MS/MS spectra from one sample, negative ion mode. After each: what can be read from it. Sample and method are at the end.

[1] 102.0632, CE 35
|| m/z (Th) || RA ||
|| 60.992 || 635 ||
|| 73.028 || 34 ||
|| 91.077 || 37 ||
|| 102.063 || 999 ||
Unassigned. Retention 1601 s.

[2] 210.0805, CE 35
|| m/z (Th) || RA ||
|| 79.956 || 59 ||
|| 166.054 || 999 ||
Ranked ion formulas (unconfirmed): C7H16NO4S- 0.76. If right, neutral C7H17NO4S, [M-H]-. Retention 1608 s.

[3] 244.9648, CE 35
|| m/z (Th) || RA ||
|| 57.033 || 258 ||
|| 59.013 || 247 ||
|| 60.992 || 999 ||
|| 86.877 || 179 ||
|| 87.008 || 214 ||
Ranked ion formulas (unconfirmed): C4H7O8P2- 0.23. Retention 1613 s.

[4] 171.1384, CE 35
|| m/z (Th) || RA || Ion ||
|| 56.974 || 23 ||  ||
|| 71.049 || 24 || C4H7O- ||
|| 83.049 || 34 || C5H7O- (C5H12O lost) ||
|| 86.024 || 43 ||  ||
|| 96.959 || 231 ||  ||
|| 99.081 || 29 || C6H11O- (C4H8O lost) ||
|| 105.005 || 25 ||  ||
|| 111.081 || 72 || C7H11O- (C3H8O lost) ||
|| 127.068 || 26 ||  ||
|| 127.075 || 178 || C7H11O2- (C3H8 lost) ||
|| 127.112 || 57 || C8H15O- (C2H4O lost) ||
|| 153.092 || 66 ||  ||
|| 171.139 || 999 || C10H19O2- (precursor) ||
Best ion formula, uncertain: C10H19O2-. Confidence 0.73. The spectrum may be mixed. Retention 1620 s.

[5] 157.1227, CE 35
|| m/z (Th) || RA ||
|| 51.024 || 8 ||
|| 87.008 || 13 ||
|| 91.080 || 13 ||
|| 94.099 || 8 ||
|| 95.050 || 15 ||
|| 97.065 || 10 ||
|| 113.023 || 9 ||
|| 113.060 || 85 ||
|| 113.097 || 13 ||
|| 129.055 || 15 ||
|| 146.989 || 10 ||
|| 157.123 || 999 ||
Ranked ion formulas (unconfirmed): C9H17O2- 0.66. If right, neutral C9H18O2, [M-H]-. Assuming C9H17O2-: fragments: 113.097 C7H13O-, 113.060 C6H9O2-, 97.065 C6H9O-, 95.050 C6H7O-, 51.024 C4H3-. Retention 1622 s.

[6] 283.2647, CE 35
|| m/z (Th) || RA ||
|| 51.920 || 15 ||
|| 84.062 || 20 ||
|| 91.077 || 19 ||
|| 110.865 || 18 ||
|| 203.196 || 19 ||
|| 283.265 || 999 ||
Best ion formula, uncertain: C18H35O2-. Retention 1625 s.

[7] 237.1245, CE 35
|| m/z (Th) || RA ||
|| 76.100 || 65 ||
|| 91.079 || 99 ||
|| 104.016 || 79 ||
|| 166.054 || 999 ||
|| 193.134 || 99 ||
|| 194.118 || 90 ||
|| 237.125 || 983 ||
Ranked ion formulas (unconfirmed): C12H17N2O3- 0.86. If right, neutral C12H18N2O3, [M-H]-. Assuming C12H17N2O3-: assigned ions: 194.118 C11H16NO2-, 193.134 C11H17N2O-, 91.079 C4H11O2-. Retention 1625 s.

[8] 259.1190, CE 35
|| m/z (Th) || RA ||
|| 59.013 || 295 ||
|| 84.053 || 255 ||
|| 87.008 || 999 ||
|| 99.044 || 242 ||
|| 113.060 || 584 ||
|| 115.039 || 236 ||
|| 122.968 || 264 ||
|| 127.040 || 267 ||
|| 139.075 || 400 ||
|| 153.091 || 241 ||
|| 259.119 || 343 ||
Losses from the precursor: C6H10O4 to 113.060. Ranked ion formulas (unconfirmed): C12H19O6- 0.87; C13H15N4O2- 0.09. If right, neutral C12H20O6, [M-H]-. Assuming C12H19O6-: fragment formulas: 153.091 C9H13O2-, 139.075 C8H11O2-, 127.040 C6H7O3-, 115.039 C5H7O3-, 113.060 C6H9O2-, 99.044 C5H7O2-, 87.008 C3H3O3-, 59.013 C2H3O2-. Retention 1627 s.

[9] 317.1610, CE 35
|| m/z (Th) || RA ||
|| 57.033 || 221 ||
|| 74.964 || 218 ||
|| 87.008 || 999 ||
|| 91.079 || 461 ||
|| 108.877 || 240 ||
Ranked ion formulas (unconfirmed): C15H25O7- 0.83; C14H26N2O4P- 0.11. If right, neutral C15H26O7, [M-H]-. Assuming C15H25O7-: fragments: 91.079 C4H11O2-, 87.008 C3H3O3-, 57.033 C3H5O-. Retention 1628 s.

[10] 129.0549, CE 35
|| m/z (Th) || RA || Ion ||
|| 53.901 || 72 ||  ||
|| 55.947 || 77 ||  ||
|| 57.033 || 112 || C3H5O- (C3H4O2 lost) ||
|| 58.993 || 503 ||  ||
|| 59.013 || 215 || C2H3O2- (C4H6O lost) ||
|| 68.995 || 364 ||  ||
|| 83.049 || 172 || C5H7O- (CH2O2 lost) ||
|| 85.029 || 132 || C4H5O2- (C2H4O lost) ||
|| 85.065 || 482 || C5H9O- (CO2 lost) ||
|| 91.075 || 102 ||  ||
|| 91.080 || 90 ||  ||
|| 92.079 || 76 ||  ||
|| 111.044 || 626 || C6H7O2- (H2O lost) ||
|| 129.055 || 999 || C6H9O3- (precursor) ||
Best ion formula, uncertain: C6H9O3-. Confidence 0.77. The spectrum may be mixed. Retention 1632 s.

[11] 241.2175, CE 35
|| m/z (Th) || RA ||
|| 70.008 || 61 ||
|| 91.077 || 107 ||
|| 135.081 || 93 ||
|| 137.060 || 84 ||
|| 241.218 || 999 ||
The ion is C15H29O2-. The spectrum may be mixed. Retention 1635 s.

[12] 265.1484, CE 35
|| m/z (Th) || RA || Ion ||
|| 67.082 || 69 ||  ||
|| 91.080 || 96 ||  ||
|| 96.959 || 936 || HO4S- ||
|| 166.054 || 83 ||  ||
|| 253.073 || 78 ||  ||
|| 265.148 || 999 || C12H25O4S- (precursor) ||
Best ion formula, uncertain: C12H25O4S-. Confidence 0.54. Retention 1637 s.
Ranked candidates for C12H26O4S [M-H]-: Dodecyl sulfate, CCCCCCCCCCCCOS(=O)(=O)O 0.30; something else 0.70

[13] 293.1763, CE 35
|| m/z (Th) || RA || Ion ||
|| 71.013 || 105 || C3H3O2- ||
|| 91.079 || 78 || C4H11O2- ||
|| 127.076 || 44 || C7H11O2- ||
|| 192.115 || 73 ||  ||
|| 193.160 || 109 || C13H21O- ||
|| 207.139 || 56 || C13H19O2- (C4H6O2 lost) ||
|| 220.147 || 530 ||  ||
|| 221.155 || 999 || C14H21O2- (C3H4O2 lost) ||
|| 235.135 || 80 || C14H19O3- (C3H6O lost) ||
|| 236.106 || 798 ||  ||
Tentatively CC(C)(C)C1=CC(O)(CCC(=O)O)C=C(C(C)(C)C)C1=O or a related isomer (C17H26O4, [M-H]-). Confidence 0.51. Retention 1639 s.
Ranked candidates for C17H26O4 [M-H]-: CC(C)(C)C1=CC(O)(CCC(=O)O)C=C(C(C)(C)C)C1=O 0.34; 2-(3,5-ditert-butyl-4-hydroxyphenoxy)propanoic acid, CC(Oc1cc(C(C)(C)C)c(O)c(C(C)(C)C)c1)C(=O)O 0.10; something else 0.56

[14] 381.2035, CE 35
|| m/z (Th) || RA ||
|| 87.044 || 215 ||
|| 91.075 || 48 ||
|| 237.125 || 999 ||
Small ions: 87.044 C4H7O2-. Ranked ion formulas (unconfirmed): C19H29N2O6- 0.34. Retention 1639 s.

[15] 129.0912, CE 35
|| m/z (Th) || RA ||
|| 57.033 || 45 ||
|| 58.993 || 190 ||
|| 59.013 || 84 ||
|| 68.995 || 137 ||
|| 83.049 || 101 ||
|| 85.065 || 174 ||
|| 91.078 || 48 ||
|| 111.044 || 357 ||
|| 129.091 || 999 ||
Ion C7H13O2-, likely [M-H]- of C7H14O2; structure open. The spectrum may be mixed. Retention 1641 s.

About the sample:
Organism: Mus musculus
Instrument: Thermo Q Exactive Orbitrap
Preparation in this study: Cells rinsed in ice-cold ammonium acetate, extracted with 80% methanol, dried, resuspended in water/acetonitrile; ZIC-pHILIC HILIC column, Q-Exactive, polarity switching, MS1 resolution 70,000.
Material: primary NK cells from spleen
Treatment: IL-2 and IL-15 stimulation
Project: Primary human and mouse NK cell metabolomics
